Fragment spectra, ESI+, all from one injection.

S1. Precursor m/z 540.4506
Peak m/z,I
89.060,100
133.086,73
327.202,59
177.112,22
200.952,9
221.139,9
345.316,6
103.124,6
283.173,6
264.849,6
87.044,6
Assigned ions: 327.202 C14H31O8+, 87.044 C4H7O2+. [M+NH4]+ of C28H58O8; a weak lead is CCCCCCCCCCCCCCOCCOCCOCCOCCOCCOCCOCCO or something close to it. Likely class: Organooxygen compounds. Observed at 6.7 min.
Possible structures for C28H58O8 [M+NH4]+ (probability): 0.60 CCCCCCCCCCCCCCOCCOCCOCCOCCOCCOCCOCCO | 0.40 other

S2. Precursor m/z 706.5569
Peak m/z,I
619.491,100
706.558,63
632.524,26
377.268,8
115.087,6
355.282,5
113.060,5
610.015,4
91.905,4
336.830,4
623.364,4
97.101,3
Ion formula probably C40H77NNaO7+. Observed at 6.2 min.

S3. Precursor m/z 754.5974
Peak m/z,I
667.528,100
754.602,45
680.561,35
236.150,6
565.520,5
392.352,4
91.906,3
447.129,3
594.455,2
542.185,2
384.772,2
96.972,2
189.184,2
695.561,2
Formula candidates: C47H80NO6+ (score 0.29, explains 67%). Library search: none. Observed at 6.7 min.

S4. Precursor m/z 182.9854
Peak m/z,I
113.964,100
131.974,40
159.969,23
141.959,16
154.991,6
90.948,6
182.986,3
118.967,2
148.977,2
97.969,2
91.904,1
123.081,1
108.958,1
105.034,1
Reads as inorganic or metal-containing ion. Observed at 6.6 min.

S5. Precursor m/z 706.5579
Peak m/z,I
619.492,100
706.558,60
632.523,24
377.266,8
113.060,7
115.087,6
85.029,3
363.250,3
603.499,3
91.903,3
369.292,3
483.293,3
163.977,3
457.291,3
Ion formula probably C40H77NNaO7+. Observed at 6.5 min.

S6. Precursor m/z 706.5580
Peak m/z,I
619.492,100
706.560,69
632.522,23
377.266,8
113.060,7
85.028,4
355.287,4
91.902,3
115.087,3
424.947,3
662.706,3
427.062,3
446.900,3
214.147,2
Ion formula probably C40H77NNaO7+. Observed at 6.4 min.

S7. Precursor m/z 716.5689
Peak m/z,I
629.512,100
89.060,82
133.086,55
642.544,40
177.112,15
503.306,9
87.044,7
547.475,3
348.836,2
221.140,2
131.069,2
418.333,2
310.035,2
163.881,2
Low-mass fragments fit 133.086 C6H13O3+, 89.060 C4H9O2+, 87.044 C4H7O2+. Often a marker: 133.086 (polyethylene glycol unit), 89.060 (polyethylene glycol unit); isomers are possible. Formula: undetermined. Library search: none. Observed at 6.4 min.

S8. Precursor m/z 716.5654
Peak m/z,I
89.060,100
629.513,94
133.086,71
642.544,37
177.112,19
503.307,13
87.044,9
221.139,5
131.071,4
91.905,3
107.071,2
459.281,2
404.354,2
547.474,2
Low-mass fragments fit 133.086 C6H13O3+, 89.060 C4H9O2+, 87.044 C4H7O2+. Often a marker: 133.086 (polyethylene glycol unit), 89.060 (polyethylene glycol unit); isomers are possible. Formula: undetermined. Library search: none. Observed at 6.4 min.

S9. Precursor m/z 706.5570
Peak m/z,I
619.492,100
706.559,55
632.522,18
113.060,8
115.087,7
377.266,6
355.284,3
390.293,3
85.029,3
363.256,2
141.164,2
Ion formula probably C40H77NNaO7+. Observed at 6.6 min.

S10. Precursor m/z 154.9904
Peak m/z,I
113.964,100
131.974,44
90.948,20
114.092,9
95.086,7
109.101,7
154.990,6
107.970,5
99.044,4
Likely iron adduct ion: FeC4H7N2O+. Observed at 6.6 min.

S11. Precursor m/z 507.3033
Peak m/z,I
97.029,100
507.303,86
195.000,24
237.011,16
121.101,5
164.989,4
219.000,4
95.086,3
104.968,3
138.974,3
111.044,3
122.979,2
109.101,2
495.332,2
Low-mass fragments fit 97.029 C5H5O2+. Formula candidates: C22H43N4O9+ (score 0.19, explains 80%). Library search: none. Observed at 6.5 min.

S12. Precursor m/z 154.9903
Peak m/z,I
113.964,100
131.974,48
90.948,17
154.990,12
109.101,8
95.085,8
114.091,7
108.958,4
Likely iron adduct ion: FeC4H7N2O+. Observed at 6.7 min.

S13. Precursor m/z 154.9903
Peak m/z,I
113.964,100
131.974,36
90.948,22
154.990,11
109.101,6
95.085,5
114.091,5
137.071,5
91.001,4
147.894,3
Likely iron adduct ion: FeC4H7N2O+. Observed at 6.5 min.

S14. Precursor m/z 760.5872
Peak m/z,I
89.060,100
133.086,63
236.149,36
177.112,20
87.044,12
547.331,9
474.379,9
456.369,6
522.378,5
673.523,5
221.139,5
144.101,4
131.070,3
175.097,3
Low-mass fragments fit 133.086 C6H13O3+, 89.060 C4H9O2+, 87.044 C4H7O2+. Often a marker: 133.086 (polyethylene glycol unit), 89.060 (polyethylene glycol unit); isomers are possible. Formula: undetermined. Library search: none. Observed at 6.4 min.

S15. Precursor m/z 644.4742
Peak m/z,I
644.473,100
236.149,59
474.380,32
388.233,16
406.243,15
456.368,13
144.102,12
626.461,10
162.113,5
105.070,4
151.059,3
Main product ions: 474.380 C26H52NO6+, 236.149 C10H22NO5+. Ion formula probably C35H66NO9+. Observed at 6.2 min.

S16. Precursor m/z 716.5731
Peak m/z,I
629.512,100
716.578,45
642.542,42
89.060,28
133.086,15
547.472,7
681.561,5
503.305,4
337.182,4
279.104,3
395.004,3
Low-mass fragments fit 133.086 C6H13O3+, 89.060 C4H9O2+. Often a marker: 133.086 (polyethylene glycol unit), 89.060 (polyethylene glycol unit); isomers are possible. Formula: undetermined. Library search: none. Observed at 6.5 min.

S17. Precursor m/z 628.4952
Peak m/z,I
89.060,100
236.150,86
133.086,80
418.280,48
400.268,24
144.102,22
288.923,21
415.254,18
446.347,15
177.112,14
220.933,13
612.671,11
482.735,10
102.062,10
Fragments: 236.150 C10H22NO5+, 144.102 C7H14NO2+. Ion formula probably C39H66NO5+. Observed at 6.6 min.

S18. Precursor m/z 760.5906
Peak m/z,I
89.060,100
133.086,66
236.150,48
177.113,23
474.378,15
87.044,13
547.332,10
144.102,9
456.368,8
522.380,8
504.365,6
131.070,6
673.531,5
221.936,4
Low-mass fragments fit 144.102 C7H14NO2+, 133.086 C6H13O3+, 131.070 C6H11O3+, 89.060 C4H9O2+, 87.044 C4H7O2+. Often a marker: 133.086 (polyethylene glycol unit), 89.060 (polyethylene glycol unit); isomers are possible. Formula: undetermined. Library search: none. Observed at 6.4 min.

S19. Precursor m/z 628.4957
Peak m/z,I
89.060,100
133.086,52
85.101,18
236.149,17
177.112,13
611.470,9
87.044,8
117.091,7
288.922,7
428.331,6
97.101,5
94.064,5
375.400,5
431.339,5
Low-mass fragments fit 133.086 C6H13O3+, 117.091 C6H13O2+, 97.101 C7H13+, 89.060 C4H9O2+, 87.044 C4H7O2+, 85.101 C6H13+. Often a marker: 133.086 (polyethylene glycol unit), 89.060 (polyethylene glycol unit); isomers are possible. Formula: undetermined. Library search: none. Observed at 6.7 min.

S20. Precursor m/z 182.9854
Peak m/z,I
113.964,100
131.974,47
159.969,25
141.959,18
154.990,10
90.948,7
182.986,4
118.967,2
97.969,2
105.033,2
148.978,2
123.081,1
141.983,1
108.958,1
Reads as inorganic or metal-containing ion. Observed at 6.3 min.

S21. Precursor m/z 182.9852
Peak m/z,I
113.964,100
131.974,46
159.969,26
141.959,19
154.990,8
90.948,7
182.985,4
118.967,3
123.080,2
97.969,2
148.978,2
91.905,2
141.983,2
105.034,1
Reads as inorganic or metal-containing ion. Observed at 6.7 min.

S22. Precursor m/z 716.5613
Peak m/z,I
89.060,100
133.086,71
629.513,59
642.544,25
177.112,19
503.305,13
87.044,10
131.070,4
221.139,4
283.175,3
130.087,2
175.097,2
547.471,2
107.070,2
Low-mass fragments fit 133.086 C6H13O3+, 89.060 C4H9O2+, 87.044 C4H7O2+. Often a marker: 133.086 (polyethylene glycol unit), 89.060 (polyethylene glycol unit); isomers are possible. Formula: undetermined. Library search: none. Observed at 6.4 min.

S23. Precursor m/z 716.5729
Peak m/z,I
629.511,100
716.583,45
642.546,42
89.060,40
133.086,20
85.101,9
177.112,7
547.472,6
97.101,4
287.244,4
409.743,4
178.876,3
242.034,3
Low-mass fragments fit 133.086 C6H13O3+, 89.060 C4H9O2+, 85.101 C6H13+. Often a marker: 133.086 (polyethylene glycol unit), 89.060 (polyethylene glycol unit); isomers are possible. Formula: undetermined. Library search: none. Observed at 6.6 min.

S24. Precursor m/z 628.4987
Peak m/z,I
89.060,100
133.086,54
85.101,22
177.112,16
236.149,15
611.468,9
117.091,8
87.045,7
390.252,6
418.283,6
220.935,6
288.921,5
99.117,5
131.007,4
Fragments: 133.086 C6H13O3+, 89.060 C4H9O2+. [M+NH4]+ of C32H66O10; a weak lead is CCCCCCCCCCCCCCOCCOCCOCCOCCOCCOCCOCCOCCOCCO or something close to it. Likely class: Organooxygen compounds. Observed at 6.7 min.
Possible structures for C32H66O10 [M+NH4]+ (probability): 0.67 CCCCCCCCCCCCCCOCCOCCOCCOCCOCCOCCOCCOCCOCCO | 0.33 other

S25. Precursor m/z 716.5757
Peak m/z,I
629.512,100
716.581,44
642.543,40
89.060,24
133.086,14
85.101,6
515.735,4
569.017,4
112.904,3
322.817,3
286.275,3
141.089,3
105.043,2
Low-mass fragments fit 133.086 C6H13O3+, 89.060 C4H9O2+, 85.101 C6H13+. Often a marker: 89.060 (polyethylene glycol unit); isomers are possible. Formula: undetermined. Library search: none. Observed at 6.6 min.

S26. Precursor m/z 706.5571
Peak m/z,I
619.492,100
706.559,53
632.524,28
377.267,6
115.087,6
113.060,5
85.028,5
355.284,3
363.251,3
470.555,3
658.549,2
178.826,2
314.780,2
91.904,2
Ion formula probably C40H77NNaO7+. Observed at 6.6 min.

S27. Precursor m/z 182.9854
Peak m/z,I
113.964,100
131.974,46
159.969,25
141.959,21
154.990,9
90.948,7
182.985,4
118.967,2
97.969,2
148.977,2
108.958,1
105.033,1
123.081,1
Reads as inorganic or metal-containing ion. Observed at 6.5 min.

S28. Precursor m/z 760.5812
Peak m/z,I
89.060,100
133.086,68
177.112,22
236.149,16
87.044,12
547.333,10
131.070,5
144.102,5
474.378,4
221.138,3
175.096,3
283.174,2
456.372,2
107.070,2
Fragments: 133.086 C6H13O3+, 89.060 C4H9O2+. Ion C38H82NO13+, likely [M+NH4]+ of C38H78O13; structure open. Likely class: Organooxygen compounds. Observed at 6.4 min.
Possible structures for C38H78O13 [M+NH4]+ (probability): 0.36 CCCCCCCCCCCCCCOCCOCCOCCOCCOCCOCCOCCOCCOCCOCCOCCOCCO | 0.03 CCCCCCCCCCCCC(C)OCCOCCOCCOCCOCCOCCOCCOCCOCCOCCOCCOCCO (in silico) | 0.61 other

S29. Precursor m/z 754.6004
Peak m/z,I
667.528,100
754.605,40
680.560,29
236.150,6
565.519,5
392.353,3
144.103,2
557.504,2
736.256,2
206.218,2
Formula candidates: C47H80NO6+ (score 0.55, explains 85%). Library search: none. Observed at 6.7 min.

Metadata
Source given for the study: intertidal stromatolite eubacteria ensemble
Acquired on: Q Exactive
Preparation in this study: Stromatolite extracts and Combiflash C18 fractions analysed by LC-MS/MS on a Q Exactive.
Sample metadata: setting: intertidal pool
Title: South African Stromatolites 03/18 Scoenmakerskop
